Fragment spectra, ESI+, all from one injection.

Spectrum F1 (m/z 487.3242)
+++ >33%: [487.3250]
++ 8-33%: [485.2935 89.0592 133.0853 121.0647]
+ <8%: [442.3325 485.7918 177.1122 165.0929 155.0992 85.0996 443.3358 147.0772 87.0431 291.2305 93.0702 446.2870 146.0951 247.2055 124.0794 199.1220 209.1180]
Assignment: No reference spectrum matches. No formula scored well. Fragments with one fitting formula: 133.0853 C6H13O3+, 121.0647 C8H9O+, 89.0592 C4H9O2+. Often a marker: 133.0853 (polyethylene glycol unit), 89.0592 (polyethylene glycol unit); isomers are possible. tR 323 s.

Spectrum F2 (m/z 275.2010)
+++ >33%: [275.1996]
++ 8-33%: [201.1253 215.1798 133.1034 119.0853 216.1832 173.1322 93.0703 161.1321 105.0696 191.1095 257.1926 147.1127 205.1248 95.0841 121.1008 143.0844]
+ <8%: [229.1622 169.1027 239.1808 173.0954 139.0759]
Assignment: Composition C18H27O2+; not identified further. tR 333 s.

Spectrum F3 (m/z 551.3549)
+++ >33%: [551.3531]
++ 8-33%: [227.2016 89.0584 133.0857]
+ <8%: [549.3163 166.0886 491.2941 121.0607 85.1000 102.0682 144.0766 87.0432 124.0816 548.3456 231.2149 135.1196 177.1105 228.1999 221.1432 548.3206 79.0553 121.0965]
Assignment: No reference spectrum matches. No formula scored well. Fragments with one fitting formula: 144.0766 C5H10N3O2+, 133.0857 C6H13O3+, 121.0965 C4H13N2O2+. Often a marker: 133.0857 (polyethylene glycol unit); isomers are possible. tR 334 s.

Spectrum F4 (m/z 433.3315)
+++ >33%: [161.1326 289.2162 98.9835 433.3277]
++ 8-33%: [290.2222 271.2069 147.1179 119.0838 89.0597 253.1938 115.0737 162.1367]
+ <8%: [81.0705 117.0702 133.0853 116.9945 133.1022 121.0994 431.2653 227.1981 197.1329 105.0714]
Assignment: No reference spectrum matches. No formula scored well. Fragments with one fitting formula: 133.0853 C6H13O3+, 89.0597 C4H9O2+. tR 336 s.

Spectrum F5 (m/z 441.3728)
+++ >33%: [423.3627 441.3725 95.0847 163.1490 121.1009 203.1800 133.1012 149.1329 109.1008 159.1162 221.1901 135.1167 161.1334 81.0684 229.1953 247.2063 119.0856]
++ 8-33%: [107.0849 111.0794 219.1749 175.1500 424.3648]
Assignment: Composition C30H49O2+; not identified further. Estimated probability 1.00. tR 342 s.
Annotated peaks: m/z 95.0847 C7H11+; m/z 107.0849 C8H11+; m/z 109.1008 C8H13+; m/z 111.0794 C7H11O+; m/z 119.0856 C9H11+; m/z 121.1009 C9H13+; m/z 133.1012 C10H13+; m/z 135.1167 C10H15+; m/z 149.1329 C11H17+; m/z 159.1162 C12H15+; m/z 221.1901 C15H25O+; m/z 229.1953 C17H25+; m/z 441.3725 C30H49O2+ (precursor)

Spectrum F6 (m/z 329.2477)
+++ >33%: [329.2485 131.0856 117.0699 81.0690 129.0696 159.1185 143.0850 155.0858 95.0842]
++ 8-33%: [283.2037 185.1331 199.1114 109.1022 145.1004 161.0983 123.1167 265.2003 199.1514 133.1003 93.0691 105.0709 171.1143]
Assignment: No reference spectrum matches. No formula scored well. Fragments with one fitting formula: 145.1004 C11H13+, 143.0850 C11H11+, 133.1003 C10H13+, 131.0856 C10H11+, 129.0696 C10H9+, 123.1167 C9H15+, 117.0699 C9H9+. tR 348 s.

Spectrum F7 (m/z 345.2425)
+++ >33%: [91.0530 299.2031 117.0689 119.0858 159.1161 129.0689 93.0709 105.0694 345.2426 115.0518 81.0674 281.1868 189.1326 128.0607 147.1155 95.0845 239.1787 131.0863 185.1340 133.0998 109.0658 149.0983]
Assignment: Composition C22H33O3+; not identified further. tR 355 s.

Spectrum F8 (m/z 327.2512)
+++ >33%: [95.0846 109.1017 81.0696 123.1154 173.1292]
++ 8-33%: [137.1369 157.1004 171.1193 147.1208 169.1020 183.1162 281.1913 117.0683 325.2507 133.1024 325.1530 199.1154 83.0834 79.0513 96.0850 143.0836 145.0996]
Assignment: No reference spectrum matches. No formula scored well. Fragments with one fitting formula: 81.0696 C6H9+. tR 356 s.

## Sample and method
Source: Homo sapiens
MS platform: maXis
Extract: 90% ethanol
Method: RP C18 LC-MS/MS positive, maXis qTOF
Material: feces (swab extract)
Data set: AMG 500 antibiotics 09222016
Tags: Fecal, American Gut, antibiotic
Repository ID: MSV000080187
